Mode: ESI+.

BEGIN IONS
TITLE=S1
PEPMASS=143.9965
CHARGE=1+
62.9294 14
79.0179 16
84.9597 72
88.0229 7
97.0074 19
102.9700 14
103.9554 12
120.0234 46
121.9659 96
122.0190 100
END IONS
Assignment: Reads as inorganic or metal-containing ion. This scan alone may not settle the call. Confidence 0.78. Elutes at 4.5 min.

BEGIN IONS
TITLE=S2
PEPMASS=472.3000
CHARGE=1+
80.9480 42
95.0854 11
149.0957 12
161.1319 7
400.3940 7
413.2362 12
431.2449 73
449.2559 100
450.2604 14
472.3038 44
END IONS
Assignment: Fragments with one fitting formula: 161.1319 C12H17+, 149.0957 C10H13O+, 95.0854 C7H11+. Elutes at 5.2 min.

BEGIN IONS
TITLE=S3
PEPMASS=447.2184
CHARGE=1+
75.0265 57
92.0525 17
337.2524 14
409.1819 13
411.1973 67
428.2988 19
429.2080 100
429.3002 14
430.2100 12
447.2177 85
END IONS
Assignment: Precursor loses H2O to 429.2080, 2 H2O to 411.1973. Formula candidates: C25H35O5S+ (62% of fragment height). Elutes at 5.1 min.

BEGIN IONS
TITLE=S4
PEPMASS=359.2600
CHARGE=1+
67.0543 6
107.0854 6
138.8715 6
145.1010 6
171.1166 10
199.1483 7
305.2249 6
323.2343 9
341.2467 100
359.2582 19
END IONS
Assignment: Fragments with one fitting formula: 145.1010 C11H13+, 107.0854 C8H11+, 67.0543 C5H7+. Elutes at 4.6 min.

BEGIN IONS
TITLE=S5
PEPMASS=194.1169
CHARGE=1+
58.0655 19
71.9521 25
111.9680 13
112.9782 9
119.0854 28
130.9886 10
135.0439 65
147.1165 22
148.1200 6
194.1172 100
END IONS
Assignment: C11H16NO2+; most likely C11H16NO2 as [M]+. No structure assigned. Confidence 0.77. Elutes at 4.6 min.
Possible structures for C11H16NO2 [M]+ (probability): (4-carboxyphenyl)methyl-trimethylazanium, C[N+](C)(C)Cc1ccc(C(=O)O)cc1 0.48; (3-carboxyphenyl)methyl-trimethylazanium, C[N+](C)(C)Cc1cccc(C(=O)O)c1 0.03; other 0.49
Annotated peaks: 58.0655 C3H8N+; 119.0854 C9H11+ (loss of C2H5NO2); 135.0439 C8H7O2+ (loss of C3H9N); 194.1172 precursor

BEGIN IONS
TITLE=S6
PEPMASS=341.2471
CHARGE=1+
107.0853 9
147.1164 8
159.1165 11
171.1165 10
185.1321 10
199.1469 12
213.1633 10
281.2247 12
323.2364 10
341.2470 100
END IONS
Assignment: C23H33O2+; most likely C23H36O4 as [M+H-2H2O]+. No structure assigned. Confidence 0.84. Elutes at 4.6 min.
Possible structures for C23H36O4 [M+H-2H2O]+ (probability): CC(CC(=O)O)C1CCC2C3C=CC4CC(O)CCC4(C)C3CC(O)C12C 0.08; CC(CC(=O)O)C1C=CC2C3C(O)CC4CC(O)CCC4(C)C3CCC12C (in silico) 0.03; other 0.89
Annotated peaks: 107.0853 C8H11+; 147.1164 C11H15+; 159.1165 C12H15+; 171.1165 C13H15+; 185.1321 C14H17+; 199.1469 C15H19+; 213.1633 C16H21+; 323.2364 C23H31O+ (loss of H2O); 341.2470 precursor

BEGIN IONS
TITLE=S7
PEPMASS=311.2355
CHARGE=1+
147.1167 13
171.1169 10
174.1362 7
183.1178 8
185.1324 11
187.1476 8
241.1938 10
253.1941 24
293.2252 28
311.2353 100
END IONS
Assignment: Ion formula probably C22H31O+. This scan alone may not settle the call. Confidence 0.79. Elutes at 4.5 min.
Possible structures for C22H32O2 [M+H-H2O]+ (probability): CC12CCC(O)CC1CCC1C2CCC23CC=CC(=O)C2CCC13 0.12; CC12CCC(O)CC1CCC1C2CCC23C=CC(=O)CC2CCC13 0.10; CC12CCC(O)CC1CCC1C2CCC23CC(=O)C=CC2CCC13 0.03; other 0.75
Annotated peaks: 147.1167 C11H15+; 171.1169 C13H15+; 185.1324 C14H17+; 187.1476 C14H19+; 241.1938 C18H25+ (loss of C4H6O); 253.1941 C19H25+ (loss of C3H6O); 293.2252 C22H29+ (loss of H2O); 311.2353 precursor

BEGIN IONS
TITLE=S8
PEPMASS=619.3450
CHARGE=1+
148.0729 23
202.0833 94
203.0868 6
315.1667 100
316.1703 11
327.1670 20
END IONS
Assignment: Likely Stercobilinogen, CCC1C(=O)NC(Cc2[nH]c(Cc3[nH]c(CC4NC(=O)C(C)C4CC)c(C)c3CCC(=O)O)c(CCC(=O)O)c2C)C1C (C33H48N4O6, [M+Na]+). Confidence 0.77. Elutes at 5.2 min.
Possible structures for C33H48N4O6 [M+Na]+ (probability): Stercobilinogen, CCC1C(=O)NC(Cc2[nH]c(Cc3[nH]c(CC4NC(=O)C(C)C4CC)c(C)c3CCC(=O)O)c(CCC(=O)O)c2C)C1C 0.77; other 0.23
Annotated peaks: 148.0729 C7H11NNaO+; 202.0833 C10H13NNaO2+; 327.1670 C17H24N2NaO3+

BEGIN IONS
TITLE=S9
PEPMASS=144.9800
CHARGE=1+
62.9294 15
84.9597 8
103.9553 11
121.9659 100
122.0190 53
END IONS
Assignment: Reads as inorganic or metal-containing ion. Confidence 0.80. Elutes at 5.2 min.

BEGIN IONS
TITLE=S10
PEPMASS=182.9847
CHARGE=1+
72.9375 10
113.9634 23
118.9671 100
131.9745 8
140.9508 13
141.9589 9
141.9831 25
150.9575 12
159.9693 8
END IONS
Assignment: Reads as inorganic or metal-containing ion. Confidence 0.80. Elutes at 5.3 min.

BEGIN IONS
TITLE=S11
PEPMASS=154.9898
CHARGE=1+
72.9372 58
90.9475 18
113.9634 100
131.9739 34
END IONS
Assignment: Reads as inorganic or metal-containing ion. Confidence 0.80. Elutes at 5.3 min.

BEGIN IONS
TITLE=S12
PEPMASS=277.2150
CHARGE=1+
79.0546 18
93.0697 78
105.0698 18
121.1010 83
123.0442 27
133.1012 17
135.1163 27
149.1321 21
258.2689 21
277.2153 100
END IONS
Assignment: Ion formula probably C18H29O2+. Confidence 0.85. Elutes at 5.1 min.
Annotated peaks: 79.0546 C6H7+; 93.0697 C7H9+; 105.0698 C8H9+; 121.1010 C9H13+; 123.0442 C7H7O2+; 133.1012 C10H13+; 135.1163 C10H15+; 149.1321 C11H17+; 277.2153 precursor

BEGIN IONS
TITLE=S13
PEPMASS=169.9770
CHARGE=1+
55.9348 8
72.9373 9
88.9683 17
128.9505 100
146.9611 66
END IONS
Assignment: Reads as inorganic or metal-containing ion. Confidence 0.80. Elutes at 4.6 min.

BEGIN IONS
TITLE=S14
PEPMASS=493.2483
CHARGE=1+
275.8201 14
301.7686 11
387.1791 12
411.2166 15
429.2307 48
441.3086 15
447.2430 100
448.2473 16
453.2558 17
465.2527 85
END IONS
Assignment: Precursor loses CO to 465.2527, CH2O2 to 447.2430. Formula candidates: C27H38N2NaO3S+ (68% of fragment height). Elutes at 4.5 min.

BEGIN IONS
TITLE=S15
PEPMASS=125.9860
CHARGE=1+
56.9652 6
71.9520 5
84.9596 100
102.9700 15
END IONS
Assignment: Reads as calcium adduct ion (CaC3H4NO2+). Confidence 0.65. Elutes at 4.4 min.

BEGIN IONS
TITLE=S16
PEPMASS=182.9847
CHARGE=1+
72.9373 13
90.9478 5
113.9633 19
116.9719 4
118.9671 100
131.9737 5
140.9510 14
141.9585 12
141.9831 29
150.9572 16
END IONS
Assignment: Reads as inorganic or metal-containing ion. Confidence 0.80. Elutes at 4.9 min.

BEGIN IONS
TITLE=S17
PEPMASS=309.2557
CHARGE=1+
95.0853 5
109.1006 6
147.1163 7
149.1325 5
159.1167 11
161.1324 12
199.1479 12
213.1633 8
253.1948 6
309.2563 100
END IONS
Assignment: Ion formula probably C23H33+. This ion alone may not settle the call. Confidence 0.74. Elutes at 4.5 min.
Annotated peaks: 95.0853 C7H11+; 109.1006 C8H13+; 147.1163 C11H15+; 149.1325 C11H17+; 159.1167 C12H15+; 161.1324 C12H17+; 199.1479 C15H19+; 213.1633 C16H21+ (loss of C7H12); 253.1948 C19H25+ (loss of C4H8); 309.2563 precursor

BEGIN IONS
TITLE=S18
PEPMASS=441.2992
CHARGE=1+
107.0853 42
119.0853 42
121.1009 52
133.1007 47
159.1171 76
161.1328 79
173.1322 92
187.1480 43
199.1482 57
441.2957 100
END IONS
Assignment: Fragments with one fitting formula: 173.1322 C13H17+, 159.1171 C12H15+, 133.1007 C10H13+, 121.1009 C9H13+, 119.0853 C9H11+, 107.0853 C8H11+. Elutes at 4.5 min.

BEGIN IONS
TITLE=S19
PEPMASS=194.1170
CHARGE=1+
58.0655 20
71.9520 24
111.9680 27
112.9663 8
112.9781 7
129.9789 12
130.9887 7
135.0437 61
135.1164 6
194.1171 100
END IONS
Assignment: C11H16NO2+; most likely C11H16NO2 as [M]+. No structure assigned. Confidence 0.73. Elutes at 5.2 min.
Possible structures for C11H16NO2 [M]+ (probability): (4-carboxyphenyl)methyl-trimethylazanium, C[N+](C)(C)Cc1ccc(C(=O)O)cc1 0.53; other 0.47
Annotated peaks: 58.0655 C3H8N+; 135.0437 C8H7O2+ (loss of C3H9N); 135.1164 C10H15+ (loss of CHNO2); 194.1171 precursor

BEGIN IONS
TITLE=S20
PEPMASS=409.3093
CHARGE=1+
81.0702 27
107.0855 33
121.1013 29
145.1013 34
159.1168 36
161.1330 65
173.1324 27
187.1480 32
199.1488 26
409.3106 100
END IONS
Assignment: The ion is C28H41O2+. This scan alone may not settle the call. Confidence 0.96. Elutes at 4.8 min.
Annotated peaks: 81.0702 C6H9+; 107.0855 C8H11+; 121.1013 C9H13+; 145.1013 C11H13+; 159.1168 C12H15+; 161.1330 C12H17+; 173.1324 C13H17+; 187.1480 C14H19+; 199.1488 C15H19+; 409.3106 precursor

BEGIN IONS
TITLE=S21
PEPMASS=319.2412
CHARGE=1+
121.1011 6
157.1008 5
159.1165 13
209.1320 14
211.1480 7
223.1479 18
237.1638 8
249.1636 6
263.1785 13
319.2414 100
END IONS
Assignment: Ion formula probably C24H31+. Confidence 0.77. Elutes at 4.7 min.
Annotated peaks: 121.1011 C9H13+; 157.1008 C12H13+; 159.1165 C12H15+; 209.1320 C16H17+; 211.1480 C16H19+; 223.1479 C17H19+ (loss of C7H12); 237.1638 C18H21+ (loss of C6H10); 249.1636 C19H21+ (loss of C5H10); 263.1785 C20H23+ (loss of C4H8); 319.2414 precursor

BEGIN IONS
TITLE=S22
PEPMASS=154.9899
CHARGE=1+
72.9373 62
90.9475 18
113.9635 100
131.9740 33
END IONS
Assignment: Reads as inorganic or metal-containing ion. Confidence 0.80. Elutes at 4.7 min.

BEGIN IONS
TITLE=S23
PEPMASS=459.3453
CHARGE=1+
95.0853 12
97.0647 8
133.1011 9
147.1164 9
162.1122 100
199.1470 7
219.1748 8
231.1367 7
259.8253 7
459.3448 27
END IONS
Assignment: Ion formula probably C29H47O4+. This scan alone may not settle the call. Much of the strong signal is not assigned to this ion. Elutes at 4.9 min.

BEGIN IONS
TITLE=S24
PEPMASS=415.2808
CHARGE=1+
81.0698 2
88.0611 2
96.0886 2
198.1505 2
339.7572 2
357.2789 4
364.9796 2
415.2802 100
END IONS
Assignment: C24H40NaO4+; most likely C24H40O4 as [M+Na]+. No structure assigned. Elutes at 5.1 min.

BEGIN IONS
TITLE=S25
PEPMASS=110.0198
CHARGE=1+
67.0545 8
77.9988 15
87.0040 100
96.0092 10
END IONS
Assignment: Reads as magnesium adduct ion (MgC2H4N3O+). This scan alone may not settle the call. Confidence 0.90. Elutes at 5.2 min.

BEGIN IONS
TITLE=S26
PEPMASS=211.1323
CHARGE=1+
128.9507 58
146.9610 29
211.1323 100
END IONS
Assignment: Ion formula probably C12H19O3+. This scan alone may not settle the call. Elutes at 5.0 min.

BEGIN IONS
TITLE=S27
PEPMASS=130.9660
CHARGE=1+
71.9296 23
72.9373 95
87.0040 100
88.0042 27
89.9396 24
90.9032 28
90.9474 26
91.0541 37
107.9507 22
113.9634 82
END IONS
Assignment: Reads as inorganic or metal-containing ion. Confidence 0.80. Elutes at 5.2 min.

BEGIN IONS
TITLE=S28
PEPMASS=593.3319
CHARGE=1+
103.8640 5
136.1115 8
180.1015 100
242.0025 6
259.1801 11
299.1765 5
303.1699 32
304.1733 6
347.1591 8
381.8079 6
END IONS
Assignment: [M+H]+ of C33H44N4O6; best candidate, uncertain: Urobilinogen, CCC1=C(C)C(Cc2[nH]c(Cc3[nH]c(CC4NC(=O)C(C)=C4CC)c(C)c3CCC(=O)O)c(CCC(=O)O)c2C)NC1=O. Likely class: Tetrapyrroles and derivatives. Confidence 0.58. Elutes at 5.0 min.
Possible structures for C33H44N4O6 [M+H]+ (probability): Urobilinogen, CCC1=C(C)C(Cc2[nH]c(Cc3[nH]c(CC4NC(=O)C(C)=C4CC)c(C)c3CCC(=O)O)c(CCC(=O)O)c2C)NC1=O 0.58; CCC1=C(C)C(Cc2[nH]c(Cc3[nH]c(CC4NC(=O)C(CC)=C4C)c(C)c3CCC(=O)O)c(CCC(=O)O)c2C)NC1=O 0.08; other 0.34
Annotated peaks: 136.1115 C9H14N+; 180.1015 C10H14NO2+; 259.1801 C16H23N2O+; 303.1699 C17H23N2O3+; 347.1591 C18H23N2O5+

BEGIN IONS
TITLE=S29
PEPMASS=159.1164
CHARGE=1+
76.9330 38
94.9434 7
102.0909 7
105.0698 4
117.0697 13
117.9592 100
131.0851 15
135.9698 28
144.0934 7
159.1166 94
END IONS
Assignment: The ion is C12H15+. This scan alone may not settle the call. Much of the strong signal is not assigned to this ion. Elutes at 5.3 min.

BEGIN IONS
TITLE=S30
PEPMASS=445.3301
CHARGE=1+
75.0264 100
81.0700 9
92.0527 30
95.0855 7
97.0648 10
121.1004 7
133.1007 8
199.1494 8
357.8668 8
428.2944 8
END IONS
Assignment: The ion is C28H45O4+. This scan alone may not settle the call. Much of the strong signal is not assigned to this ion. Elutes at 4.9 min.

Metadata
Species: Rattus
MS platform: Q Exactive
Preparation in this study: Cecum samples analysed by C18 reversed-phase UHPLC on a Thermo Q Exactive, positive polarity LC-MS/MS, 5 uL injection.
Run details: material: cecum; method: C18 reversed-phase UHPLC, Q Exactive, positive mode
Study: SEED - Rat Cecum
